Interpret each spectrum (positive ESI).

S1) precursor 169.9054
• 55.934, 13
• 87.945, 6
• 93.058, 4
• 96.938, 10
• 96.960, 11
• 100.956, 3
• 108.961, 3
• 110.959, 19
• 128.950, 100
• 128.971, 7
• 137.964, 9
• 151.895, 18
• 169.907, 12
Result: Reads as inorganic or metal-containing ion. It comes off at 10.3 min.

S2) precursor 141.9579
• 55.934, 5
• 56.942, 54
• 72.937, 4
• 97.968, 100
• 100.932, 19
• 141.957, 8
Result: Reads as inorganic or metal-containing ion. It comes off at 10.7 min.

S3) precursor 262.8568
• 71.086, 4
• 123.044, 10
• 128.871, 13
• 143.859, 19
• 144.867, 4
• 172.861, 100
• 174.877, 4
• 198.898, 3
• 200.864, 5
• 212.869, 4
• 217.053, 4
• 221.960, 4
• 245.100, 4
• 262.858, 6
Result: Reads as inorganic or metal-containing ion. It comes off at 10.4 min.

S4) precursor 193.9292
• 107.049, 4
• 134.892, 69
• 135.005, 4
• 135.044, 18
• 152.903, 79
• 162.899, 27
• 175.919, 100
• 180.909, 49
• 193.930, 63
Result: Reads as inorganic or metal-containing ion. It comes off at 10.6 min.

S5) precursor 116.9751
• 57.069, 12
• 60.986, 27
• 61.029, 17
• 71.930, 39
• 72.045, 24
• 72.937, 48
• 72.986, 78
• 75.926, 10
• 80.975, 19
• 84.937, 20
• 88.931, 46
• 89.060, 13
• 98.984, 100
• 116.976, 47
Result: Precursor loses CO2 to 72.986. No confident formula. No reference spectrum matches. It comes off at 10.2 min.

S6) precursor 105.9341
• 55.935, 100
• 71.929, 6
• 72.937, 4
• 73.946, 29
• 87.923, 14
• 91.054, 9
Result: Reads as inorganic or metal-containing ion. It comes off at 10.3 min.

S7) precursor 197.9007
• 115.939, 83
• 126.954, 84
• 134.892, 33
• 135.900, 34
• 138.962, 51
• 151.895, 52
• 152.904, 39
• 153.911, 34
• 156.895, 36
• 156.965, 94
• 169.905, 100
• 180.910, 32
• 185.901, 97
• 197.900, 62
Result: Reads as inorganic or metal-containing ion. It comes off at 10.6 min.

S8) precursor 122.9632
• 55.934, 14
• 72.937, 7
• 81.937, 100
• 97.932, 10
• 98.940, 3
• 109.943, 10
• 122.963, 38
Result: Reads as inorganic or metal-containing ion. It comes off at 10.3 min.

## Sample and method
Source: Escherichia coli
Instrument: TripleTOF 6600
Time: 5 h (logarithmic phase)
Strain: W3110
Project: Multi-omics of E coli W3110 microbeMASST submission
Tags: Lipidome, Metabolome, Growth phase, E. coli W3110
